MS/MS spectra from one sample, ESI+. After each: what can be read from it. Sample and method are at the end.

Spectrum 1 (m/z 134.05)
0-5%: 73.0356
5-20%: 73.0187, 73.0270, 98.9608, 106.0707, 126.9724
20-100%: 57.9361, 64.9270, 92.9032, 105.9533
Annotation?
Reads as inorganic or metal-containing ion. Retention 14.9 min.

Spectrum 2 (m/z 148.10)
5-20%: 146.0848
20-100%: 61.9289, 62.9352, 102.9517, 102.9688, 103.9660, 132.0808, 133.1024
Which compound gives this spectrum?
Reads as inorganic or metal-containing ion. This scan alone may not settle the call. Retention 14.9 min.

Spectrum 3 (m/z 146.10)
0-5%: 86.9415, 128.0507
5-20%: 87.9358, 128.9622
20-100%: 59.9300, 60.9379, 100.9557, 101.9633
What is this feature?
Reads as inorganic or metal-containing ion. Retention 14.9 min.

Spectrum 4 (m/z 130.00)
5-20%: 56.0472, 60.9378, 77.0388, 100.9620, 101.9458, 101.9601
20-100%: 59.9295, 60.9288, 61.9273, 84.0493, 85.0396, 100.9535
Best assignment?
Reads as inorganic or metal-containing ion. Retention 14.9 min.

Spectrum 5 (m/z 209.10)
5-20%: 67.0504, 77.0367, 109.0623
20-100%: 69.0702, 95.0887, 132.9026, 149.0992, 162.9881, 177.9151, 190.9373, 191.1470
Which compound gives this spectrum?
Reads as inorganic or metal-containing ion. This scan alone may not settle the call. Retention 14.9 min.

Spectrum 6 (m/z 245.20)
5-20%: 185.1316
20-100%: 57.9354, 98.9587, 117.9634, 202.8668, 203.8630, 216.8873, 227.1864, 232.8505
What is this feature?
Reads as inorganic or metal-containing ion. This scan alone may not settle the call. Retention 14.9 min.

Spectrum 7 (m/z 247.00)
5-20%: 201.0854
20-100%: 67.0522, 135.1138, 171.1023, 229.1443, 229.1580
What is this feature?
Reads as inorganic or metal-containing ion. This scan alone may not settle the call. Retention 14.9 min.

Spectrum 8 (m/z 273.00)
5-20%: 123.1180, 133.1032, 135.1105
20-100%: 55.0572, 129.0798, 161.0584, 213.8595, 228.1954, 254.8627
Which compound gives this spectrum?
Reads as inorganic or metal-containing ion. This scan alone may not settle the call. Retention 14.9 min.

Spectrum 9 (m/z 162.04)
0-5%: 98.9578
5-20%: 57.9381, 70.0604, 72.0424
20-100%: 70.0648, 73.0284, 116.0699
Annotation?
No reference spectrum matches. No confident formula. Low-mass fragments fit 73.0284 C3H5O2+. Retention 14.9 min.

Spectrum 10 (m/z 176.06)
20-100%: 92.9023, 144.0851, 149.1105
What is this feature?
Reads as inorganic or metal-containing ion. This scan alone may not settle the call. Retention 14.9 min.

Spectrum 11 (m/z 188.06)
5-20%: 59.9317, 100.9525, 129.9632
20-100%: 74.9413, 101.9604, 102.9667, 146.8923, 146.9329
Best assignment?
Reads as inorganic or metal-containing ion. Retention 14.9 min.

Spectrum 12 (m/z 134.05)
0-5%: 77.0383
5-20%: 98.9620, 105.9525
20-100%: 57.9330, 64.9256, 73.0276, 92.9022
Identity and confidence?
Reads as inorganic or metal-containing ion. Retention 14.9 min.

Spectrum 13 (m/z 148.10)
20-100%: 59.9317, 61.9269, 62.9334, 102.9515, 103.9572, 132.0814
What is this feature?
Reads as inorganic or metal-containing ion. Retention 14.9 min.

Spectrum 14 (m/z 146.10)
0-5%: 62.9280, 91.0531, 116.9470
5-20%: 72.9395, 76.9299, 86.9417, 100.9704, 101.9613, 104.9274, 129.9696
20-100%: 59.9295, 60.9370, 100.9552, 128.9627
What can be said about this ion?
Reads as inorganic or metal-containing ion. Retention 14.9 min.

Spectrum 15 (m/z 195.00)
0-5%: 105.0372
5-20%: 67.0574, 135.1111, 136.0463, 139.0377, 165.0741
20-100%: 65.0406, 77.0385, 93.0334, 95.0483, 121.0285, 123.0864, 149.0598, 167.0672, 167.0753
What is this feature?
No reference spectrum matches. No confident formula. Retention 14.9 min.

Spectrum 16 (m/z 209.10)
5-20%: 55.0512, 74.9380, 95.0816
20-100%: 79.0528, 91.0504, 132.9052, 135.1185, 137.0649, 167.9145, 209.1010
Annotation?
Reads as inorganic or metal-containing ion. This scan alone may not settle the call. Retention 14.9 min.

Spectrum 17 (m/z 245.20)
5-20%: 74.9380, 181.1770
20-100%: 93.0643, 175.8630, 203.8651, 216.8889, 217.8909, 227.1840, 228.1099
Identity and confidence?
Reads as inorganic or metal-containing ion. This scan alone may not settle the call. Retention 14.9 min.

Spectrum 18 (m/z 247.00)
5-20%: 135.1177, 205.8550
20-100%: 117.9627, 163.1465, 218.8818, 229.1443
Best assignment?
Reads as inorganic or metal-containing ion. This scan alone may not settle the call. Retention 14.9 min.

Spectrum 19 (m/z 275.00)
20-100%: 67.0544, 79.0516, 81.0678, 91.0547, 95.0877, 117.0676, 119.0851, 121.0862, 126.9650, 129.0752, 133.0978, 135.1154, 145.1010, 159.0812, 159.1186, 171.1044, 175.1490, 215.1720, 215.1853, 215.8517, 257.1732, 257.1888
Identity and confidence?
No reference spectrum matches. No confident formula. Low-mass fragments fit 67.0544 C5H7+. Retention 14.9 min.

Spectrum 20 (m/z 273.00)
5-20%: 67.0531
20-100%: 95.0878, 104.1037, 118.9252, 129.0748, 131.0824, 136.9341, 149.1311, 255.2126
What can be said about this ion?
Reads as inorganic or metal-containing ion. This scan alone may not settle the call. Retention 14.9 min.

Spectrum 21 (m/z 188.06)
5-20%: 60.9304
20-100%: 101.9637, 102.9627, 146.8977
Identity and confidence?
Reads as inorganic or metal-containing ion. This scan alone may not settle the call. Retention 14.9 min.

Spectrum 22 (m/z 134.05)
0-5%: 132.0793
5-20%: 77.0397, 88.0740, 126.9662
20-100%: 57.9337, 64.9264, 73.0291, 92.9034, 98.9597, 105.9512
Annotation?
Reads as inorganic or metal-containing ion. Retention 14.9 min.

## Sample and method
Sample origin: Mus musculus
MS platform: ABI Sciex 5600 TripleTOF
Study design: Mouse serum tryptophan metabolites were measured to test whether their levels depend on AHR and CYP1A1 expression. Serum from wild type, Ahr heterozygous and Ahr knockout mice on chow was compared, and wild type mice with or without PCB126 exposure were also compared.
This injection: genotype: Ahr heterozygous (Ahr+/-); treatment: none (chow diet); material: serum
Project: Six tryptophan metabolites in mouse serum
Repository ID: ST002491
